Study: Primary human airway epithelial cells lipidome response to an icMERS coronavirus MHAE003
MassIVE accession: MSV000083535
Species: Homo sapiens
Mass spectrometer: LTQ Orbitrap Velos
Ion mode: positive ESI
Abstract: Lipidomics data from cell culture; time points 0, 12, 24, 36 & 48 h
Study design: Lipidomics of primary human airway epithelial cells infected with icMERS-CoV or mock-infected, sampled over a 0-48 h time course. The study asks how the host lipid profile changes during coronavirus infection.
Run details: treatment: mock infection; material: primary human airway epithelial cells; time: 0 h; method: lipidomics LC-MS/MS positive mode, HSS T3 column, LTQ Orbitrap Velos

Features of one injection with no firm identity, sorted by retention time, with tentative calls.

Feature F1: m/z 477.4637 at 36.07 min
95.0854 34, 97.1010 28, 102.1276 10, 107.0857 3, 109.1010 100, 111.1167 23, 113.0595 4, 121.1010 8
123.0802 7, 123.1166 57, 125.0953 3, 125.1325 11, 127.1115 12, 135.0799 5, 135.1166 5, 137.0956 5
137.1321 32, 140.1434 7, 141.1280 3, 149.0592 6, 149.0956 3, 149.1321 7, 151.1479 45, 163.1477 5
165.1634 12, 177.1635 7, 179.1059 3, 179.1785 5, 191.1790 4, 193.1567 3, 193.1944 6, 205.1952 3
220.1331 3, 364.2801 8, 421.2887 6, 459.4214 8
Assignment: Best ion formula, uncertain: C32H61O2+. Estimated probability 0.59.
Fragment ions: 193.1944 C14H25+; 191.1790 C14H23+; 179.1785 C13H23+; 177.1635 C13H21+; 165.1634 C12H21+; 163.1477 C12H19+; 151.1479 C11H19+; 149.1321 C11H17+; 137.1321 C10H17+; 137.0956 C9H13O+; 135.1166 C10H15+; 135.0799 C9H11O+; 127.1115 C8H15O+; 125.1325 C9H17+; 123.1166 C9H15+; 123.0802 C8H11O+; 121.1010 C9H13+; 111.1167 C8H15+; 109.1010 C8H13+; 97.1010 C7H13+; 95.0854 C7H11+

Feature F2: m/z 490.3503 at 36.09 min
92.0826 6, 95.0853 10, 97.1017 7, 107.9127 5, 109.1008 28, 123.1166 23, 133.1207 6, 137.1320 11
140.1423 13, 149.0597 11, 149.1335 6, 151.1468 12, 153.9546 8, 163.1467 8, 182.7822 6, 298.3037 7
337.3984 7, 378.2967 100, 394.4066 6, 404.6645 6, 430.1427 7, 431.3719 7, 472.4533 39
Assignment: Best ion formula, uncertain: C29H48NO5+. Estimated probability 0.57.
Fragment ions: 378.2967 C23H40NO3+; 163.1467 C12H19+; 151.1468 C11H19+; 149.0597 C9H9O2+; 140.1423 C9H18N+; 137.1320 C10H17+; 123.1166 C9H15+; 109.1008 C8H13+; 97.1017 C7H13+; 95.0853 C7H11+

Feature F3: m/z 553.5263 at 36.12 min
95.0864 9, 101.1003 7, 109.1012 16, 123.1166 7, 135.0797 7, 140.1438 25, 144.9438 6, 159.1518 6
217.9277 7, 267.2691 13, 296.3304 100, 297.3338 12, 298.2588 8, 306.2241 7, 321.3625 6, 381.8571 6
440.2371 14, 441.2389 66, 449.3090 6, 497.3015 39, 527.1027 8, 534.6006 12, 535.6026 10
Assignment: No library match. No formula scored well. Fragments with one fitting formula: 140.1438 C9H18N+, 123.1166 C9H15+, 109.1012 C8H13+, 95.0864 C7H11+.

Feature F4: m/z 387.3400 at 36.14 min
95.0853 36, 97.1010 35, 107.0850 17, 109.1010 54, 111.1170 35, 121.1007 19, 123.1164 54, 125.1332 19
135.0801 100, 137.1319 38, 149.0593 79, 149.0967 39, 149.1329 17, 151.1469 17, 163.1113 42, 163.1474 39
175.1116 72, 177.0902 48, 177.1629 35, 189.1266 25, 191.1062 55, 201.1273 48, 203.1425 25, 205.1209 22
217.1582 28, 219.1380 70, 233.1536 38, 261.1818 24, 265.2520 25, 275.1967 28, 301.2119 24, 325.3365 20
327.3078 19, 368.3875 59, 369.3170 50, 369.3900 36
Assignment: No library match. No formula scored well. Fragments with one fitting formula: 163.1474 C12H19+, 149.1329 C11H17+, 149.0967 C10H13O+, 137.1319 C10H17+, 125.1332 C9H17+, 123.1164 C9H15+, 121.1007 C9H13+, 111.1170 C8H15+, 109.1010 C8H13+, 107.0850 C8H11+, 97.1010 C7H13+, 95.0853 C7H11+.

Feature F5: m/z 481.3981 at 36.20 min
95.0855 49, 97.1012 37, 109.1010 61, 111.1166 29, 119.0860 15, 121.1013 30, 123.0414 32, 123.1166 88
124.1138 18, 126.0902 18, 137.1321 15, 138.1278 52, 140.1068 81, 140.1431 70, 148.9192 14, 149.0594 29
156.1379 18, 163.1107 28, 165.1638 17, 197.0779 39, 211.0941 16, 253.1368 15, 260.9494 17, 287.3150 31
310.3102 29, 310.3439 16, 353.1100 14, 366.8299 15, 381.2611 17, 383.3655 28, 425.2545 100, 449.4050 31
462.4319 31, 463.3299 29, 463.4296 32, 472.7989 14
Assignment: Best ion formula, uncertain: C28H53N2O4+. Estimated probability 0.51.
Fragment ions: 310.3439 C21H44N+; 310.3102 C20H40NO+; 165.1638 C12H21+; 163.1107 C11H15O+; 156.1379 C9H18NO+; 149.0594 C9H9O2+; 140.1431 C9H18N+; 140.1068 C8H14NO+; 138.1278 C9H16N+; 137.1321 C10H17+; 126.0902 C7H12NO+; 123.1166 C9H15+; 121.1013 C9H13+; 119.0860 C9H11+; 111.1166 C8H15+; 109.1010 C8H13+; 97.1012 C7H13+; 95.0855 C7H11+

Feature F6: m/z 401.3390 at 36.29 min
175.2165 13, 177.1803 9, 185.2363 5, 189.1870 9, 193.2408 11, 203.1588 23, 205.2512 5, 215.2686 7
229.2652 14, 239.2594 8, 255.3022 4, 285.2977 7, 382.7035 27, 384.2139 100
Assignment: Composition C27H45O2+; not identified further. This scan alone may not settle the call. Much of the strong signal is not assigned to this ion.

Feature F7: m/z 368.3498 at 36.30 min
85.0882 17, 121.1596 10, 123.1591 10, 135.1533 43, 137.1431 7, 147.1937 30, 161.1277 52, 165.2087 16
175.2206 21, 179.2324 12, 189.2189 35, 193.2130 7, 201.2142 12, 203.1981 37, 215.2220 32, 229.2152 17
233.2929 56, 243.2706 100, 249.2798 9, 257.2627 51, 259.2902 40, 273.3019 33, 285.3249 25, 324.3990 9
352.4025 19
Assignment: Best ion formula, uncertain: C23H46NO2+. This scan alone may not settle the call. Much of the strong signal is not assigned to this ion.

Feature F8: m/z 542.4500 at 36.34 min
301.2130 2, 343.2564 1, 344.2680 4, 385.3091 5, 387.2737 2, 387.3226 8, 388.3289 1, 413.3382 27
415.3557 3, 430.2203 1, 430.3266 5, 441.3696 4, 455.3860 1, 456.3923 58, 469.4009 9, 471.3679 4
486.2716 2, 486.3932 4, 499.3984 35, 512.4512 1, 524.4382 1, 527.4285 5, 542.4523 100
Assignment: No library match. Tentative formulas, best first: C30H60N3O5+, score 0.09.

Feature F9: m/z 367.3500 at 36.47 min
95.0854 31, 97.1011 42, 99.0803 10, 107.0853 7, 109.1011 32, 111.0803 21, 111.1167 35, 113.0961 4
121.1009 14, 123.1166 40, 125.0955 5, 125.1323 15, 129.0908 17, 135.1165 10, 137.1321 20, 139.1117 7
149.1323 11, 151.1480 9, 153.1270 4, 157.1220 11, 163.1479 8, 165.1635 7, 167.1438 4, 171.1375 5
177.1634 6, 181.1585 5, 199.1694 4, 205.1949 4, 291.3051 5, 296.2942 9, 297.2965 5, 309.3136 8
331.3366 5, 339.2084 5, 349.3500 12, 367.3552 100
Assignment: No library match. No formula scored well. Fragments with one fitting formula: 167.1438 C11H19O+, 165.1635 C12H21+, 163.1479 C12H19+, 151.1480 C11H19+, 149.1323 C11H17+, 137.1321 C10H17+, 135.1165 C10H15+, 125.1323 C9H17+, 123.1166 C9H15+, 121.1009 C9H13+, 111.1167 C8H15+, 109.1011 C8H13+, 107.0853 C8H11+, 97.1011 C7H13+, 95.0854 C7H11+.

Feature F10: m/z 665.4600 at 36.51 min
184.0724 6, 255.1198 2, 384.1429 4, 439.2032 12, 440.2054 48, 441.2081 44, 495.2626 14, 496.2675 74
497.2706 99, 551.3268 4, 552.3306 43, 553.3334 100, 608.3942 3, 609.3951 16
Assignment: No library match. Tentative formulas, best first: C38H65O9+, score 0.23.

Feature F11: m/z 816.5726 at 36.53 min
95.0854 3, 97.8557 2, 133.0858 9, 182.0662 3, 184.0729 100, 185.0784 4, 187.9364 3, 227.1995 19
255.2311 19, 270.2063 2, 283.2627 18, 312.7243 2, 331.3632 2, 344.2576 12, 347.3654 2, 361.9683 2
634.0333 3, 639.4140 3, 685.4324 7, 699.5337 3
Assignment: A weak lead: PS 38:2, C44H82NO10P, [M+H]+. Estimated probability 0.65.
Fragment ions: 344.2576 C22H34NO2+; 283.2627 C18H35O2+; 255.2311 C16H31O2+; 227.1995 C14H27O2+; 184.0729 C5H15NO4P+

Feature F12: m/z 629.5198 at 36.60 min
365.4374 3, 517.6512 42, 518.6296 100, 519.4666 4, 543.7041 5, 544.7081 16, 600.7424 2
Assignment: Likely inorganic or metal-containing ion. This scan alone may not settle the call. Estimated probability 0.78.

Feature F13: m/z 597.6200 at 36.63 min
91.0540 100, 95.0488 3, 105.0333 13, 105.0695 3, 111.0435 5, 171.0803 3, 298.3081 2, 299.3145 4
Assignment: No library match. Tentative formulas, best first: C39H81O3+, score 0.30. Fragments with one fitting formula: 91.0540 C7H7+.

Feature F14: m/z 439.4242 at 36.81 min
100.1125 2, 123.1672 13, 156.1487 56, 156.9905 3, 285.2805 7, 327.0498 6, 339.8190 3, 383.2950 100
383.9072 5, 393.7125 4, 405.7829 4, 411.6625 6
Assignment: Composition C27H55N2O2+; not identified further. This scan alone may not settle the call. Much of the strong signal is not assigned to this ion.

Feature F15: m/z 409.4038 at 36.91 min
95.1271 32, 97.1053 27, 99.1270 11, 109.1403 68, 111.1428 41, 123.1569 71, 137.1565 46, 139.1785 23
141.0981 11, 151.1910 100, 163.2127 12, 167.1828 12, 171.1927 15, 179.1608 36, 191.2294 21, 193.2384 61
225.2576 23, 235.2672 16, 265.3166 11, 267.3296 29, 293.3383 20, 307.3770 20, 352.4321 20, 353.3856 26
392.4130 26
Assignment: Composition C27H53O2+; not identified further. This scan alone may not settle the call. Much of the strong signal is not assigned to this ion.

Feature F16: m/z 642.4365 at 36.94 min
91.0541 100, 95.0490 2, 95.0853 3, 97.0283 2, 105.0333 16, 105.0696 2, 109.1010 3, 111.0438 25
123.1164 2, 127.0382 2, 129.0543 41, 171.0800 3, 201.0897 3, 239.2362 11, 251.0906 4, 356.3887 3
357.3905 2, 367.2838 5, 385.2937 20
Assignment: Ion C38H60NO7+, likely [M+NH4]+ of C38H56O7; structure open. Estimated probability 0.82.
Fragment ions: 385.2937 C22H41O5+; 367.2838 C22H39O4+; 239.2362 C16H31O+; 129.0543 C6H9O3+; 111.0438 C6H7O2+; 105.0333 C7H5O+; 91.0541 C7H7+
